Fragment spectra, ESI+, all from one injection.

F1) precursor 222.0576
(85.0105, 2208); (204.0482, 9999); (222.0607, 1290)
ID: Ion C11H12NO2S+, likely [M+H]+ of C11H11NO2S; structure open. It comes off at 1180 s.
Peaks:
  85.0105 = C4H5S+
  204.0482 = C11H10NOS+

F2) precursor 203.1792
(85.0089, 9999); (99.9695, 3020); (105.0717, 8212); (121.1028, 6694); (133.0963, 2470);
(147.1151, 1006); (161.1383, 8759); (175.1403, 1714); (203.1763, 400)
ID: Tentative composition C15H23+. This scan alone may not settle the call. Much of the strong signal is not assigned to this ion. It comes off at 1181 s.

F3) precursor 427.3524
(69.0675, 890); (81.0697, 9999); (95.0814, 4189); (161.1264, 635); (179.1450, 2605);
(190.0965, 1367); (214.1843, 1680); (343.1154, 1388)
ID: Tentative composition C29H47O2+. The call may need more than this one scan. It comes off at 1180 s.
Peaks:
  81.0697 = C6H9+

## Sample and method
Sample origin: Streptomyces sp.
Mass spectrometer: 6530A Q-TOF LC/MS
Run details: latitude and longitude as deposited: 18.06 N, 89.48 W
Study: Mexican Actinobacterial Isolates
